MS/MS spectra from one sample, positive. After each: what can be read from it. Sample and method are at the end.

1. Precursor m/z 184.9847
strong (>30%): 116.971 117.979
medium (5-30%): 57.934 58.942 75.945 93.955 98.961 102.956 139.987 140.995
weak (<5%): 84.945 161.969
Reads as inorganic or metal-containing ion. (p = 0.80). Retention time: 7.9 min. Collision energy 35.

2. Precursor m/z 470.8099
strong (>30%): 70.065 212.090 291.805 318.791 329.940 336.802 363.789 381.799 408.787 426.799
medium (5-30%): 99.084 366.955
Reads as inorganic or metal-containing ion. (p = 0.80). Retention time: 7.9 min. Collision energy 35.

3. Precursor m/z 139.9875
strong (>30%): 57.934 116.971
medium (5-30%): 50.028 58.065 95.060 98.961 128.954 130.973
Reads as inorganic or metal-containing ion. (p = 0.80). Retention time: 7.9 min. Collision energy 35.

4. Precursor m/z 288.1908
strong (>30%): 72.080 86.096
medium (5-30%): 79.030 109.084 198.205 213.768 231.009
Tentative composition C13H26N3O4+. (p = 0.73). Retention time: 7.9 min. Collision energy 35.
Candidates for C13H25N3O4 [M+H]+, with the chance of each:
  Val-Leu-Gly, CC(C)CC(NC(=O)C(N)C(C)C)C(=O)NCC(=O)O, p=0.14
  Val-Ile-Gly, CCC(C)C(NC(=O)C(N)C(C)C)C(=O)NCC(=O)O, p=0.07
  Val-Gly-Leu, CC(C)CC(NC(=O)CNC(=O)C(N)C(C)C)C(=O)O, p=0.06
  Ile-Val-Gly, CCC(C)C(N)C(=O)NC(C(=O)NCC(=O)O)C(C)C, p=0.05
  Leu-Gly-Val, CC(C)CC(N)C(=O)NCC(=O)NC(C(=O)O)C(C)C, p=0.05
  something else, p=0.63
Fragment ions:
  86.096 C5H12N+
  72.080 C4H10N+

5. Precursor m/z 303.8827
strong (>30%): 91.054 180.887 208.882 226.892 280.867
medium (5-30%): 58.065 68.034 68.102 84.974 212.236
Reads as inorganic or metal-containing ion. A better scan would help confirm this. (p = 0.78) The spectrum may be mixed. Retention time: 7.9 min. Collision energy 35.

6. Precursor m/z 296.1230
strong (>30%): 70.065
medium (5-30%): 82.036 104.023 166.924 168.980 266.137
Tentative composition C13H18N3O5+. (p = 0.72). Retention time: 7.9 min. Collision energy 35.
Fragment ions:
  70.065 C4H8N+

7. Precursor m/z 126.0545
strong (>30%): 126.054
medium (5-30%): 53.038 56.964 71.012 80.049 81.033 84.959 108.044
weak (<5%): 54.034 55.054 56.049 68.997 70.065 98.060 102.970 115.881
Ion C6H8NO2+, likely [M+H]+ of C6H7NO2; structure open. (p = 0.79). Retention time: 7.9 min. Collision energy 35.
Candidates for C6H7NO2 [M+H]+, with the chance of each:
  7-methyl-4H-1,4-oxazepin-5-one, CC1=CC(=O)NC=CO1, p=0.09
  2-methyl-4H-1,4-oxazepin-5-one, CC1=CNC(=O)C=CO1, p=0.06
  Cc1occc(=O)c1N (in silico), p=0.04
  2-methyl-1,4-oxazepin-6-ol, CC1=CN=CC(O)=CO1, p=0.03
  Cc1c(N)occc1=O (in silico), p=0.03
  something else, p=0.75
Fragment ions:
  126.054 C6H8NO2+ (precursor)
  108.044 C6H6NO+
  98.060 C5H8NO+
  81.033 C5H5O+
  80.049 C5H6N+
  71.012 C3H3O2+
  70.065 C4H8N+
  68.997 C3HO2+
  56.049 C3H6N+
  55.054 C4H7+
  54.034 C3H4N+
  53.038 C4H5+

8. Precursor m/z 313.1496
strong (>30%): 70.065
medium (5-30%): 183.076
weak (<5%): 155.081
Ion C13H21N4O5+, likely [M+H]+ of C13H20N4O5; structure open. (p = 0.86). Retention time: 7.9 min. Collision energy 35.
Fragment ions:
  183.076 C8H11N2O3+
  155.081 C7H11N2O2+
  70.065 C4H8N+

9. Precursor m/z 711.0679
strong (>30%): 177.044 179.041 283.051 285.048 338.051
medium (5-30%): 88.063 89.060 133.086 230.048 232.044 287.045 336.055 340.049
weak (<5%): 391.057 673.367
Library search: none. Formula: undetermined. Retention time: 7.9 min. Collision energy 35.

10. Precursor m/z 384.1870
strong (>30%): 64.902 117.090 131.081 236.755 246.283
Ion C16H26N5O6+, likely [M+H]+ of C16H25N5O6; structure open. A better scan would help confirm this. (p = 0.76) The spectrum may be mixed. Retention time: 7.9 min. Collision energy 35.
Candidates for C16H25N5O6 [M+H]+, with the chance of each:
  CC(NC(=O)C1CCCN1C(=O)CNC(=O)C1CC(O)CN1C=O)C(N)=O (in silico), p=0.14
  something else, p=0.86
Fragment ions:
  131.081 C5H11N2O2+
  117.090 C6H13O2+

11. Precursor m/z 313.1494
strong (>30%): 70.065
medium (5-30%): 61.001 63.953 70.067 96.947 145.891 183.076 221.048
Ion C13H21N4O5+, likely [M+H]+ of C13H20N4O5; structure open. A better scan would help confirm this. (p = 0.80). Retention time: 8.0 min. Collision energy 35.
Fragment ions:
  183.076 C8H11N2O3+
  70.065 C4H8N+

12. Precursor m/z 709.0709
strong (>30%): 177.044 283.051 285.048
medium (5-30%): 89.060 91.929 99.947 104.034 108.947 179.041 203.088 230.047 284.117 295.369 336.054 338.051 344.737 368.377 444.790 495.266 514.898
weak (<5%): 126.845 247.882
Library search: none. Formula: undetermined. Retention time: 8.0 min. Collision energy 35.

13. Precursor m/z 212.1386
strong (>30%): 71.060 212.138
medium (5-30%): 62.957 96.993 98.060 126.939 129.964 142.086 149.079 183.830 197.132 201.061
The ion is C10H18N3O2+. A better scan would help confirm this. Retention time: 8.0 min. Collision energy 35.

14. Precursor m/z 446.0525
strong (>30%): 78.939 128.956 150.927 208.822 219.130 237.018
Reads as inorganic or metal-containing ion. (p = 0.65). Retention time: 8.0 min. Collision energy 35.

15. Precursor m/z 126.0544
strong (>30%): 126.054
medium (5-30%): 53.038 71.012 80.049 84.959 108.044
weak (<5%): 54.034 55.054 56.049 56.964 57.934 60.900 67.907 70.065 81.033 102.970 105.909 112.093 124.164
Ion C6H8NO2+, likely [M+H]+ of C6H7NO2; structure open. (p = 0.76). Retention time: 8.0 min. Collision energy 35.
Candidates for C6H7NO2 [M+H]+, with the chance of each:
  2-methyl-4H-1,4-oxazepin-5-one, CC1=CNC(=O)C=CO1, p=0.05
  5-hydroxy-2-methyl-3H-pyridin-4-one, CC1=NC=C(O)C(=O)C1, p=0.04
  5-hydroxy-6-methyl-3H-pyridin-4-one, CC1=C(O)C(=O)CC=N1, p=0.03
  something else, p=0.88
Fragment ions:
  126.054 C6H8NO2+ (precursor)
  108.044 C6H6NO+
  81.033 C5H5O+
  80.049 C5H6N+
  71.012 C3H3O2+
  70.065 C4H8N+
  56.049 C3H6N+
  55.054 C4H7+
  54.034 C3H4N+
  53.038 C4H5+

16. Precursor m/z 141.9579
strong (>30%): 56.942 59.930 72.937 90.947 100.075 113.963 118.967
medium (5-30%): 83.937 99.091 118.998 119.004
Reads as inorganic or metal-containing ion. (p = 0.80). Retention time: 8.0 min. Collision energy 35.

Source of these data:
Organism or sample type: Homo sapiens
Mass spectrometer: Obitrap ID-X Tribrid
Sample metadata: method: HILIC, positive ESI, metabolomics; clinical group: deceased body donor; material: tibial bone; decomposition stage: Fresh; time: 2-10 days (fresh, pre-placement)
Dataset: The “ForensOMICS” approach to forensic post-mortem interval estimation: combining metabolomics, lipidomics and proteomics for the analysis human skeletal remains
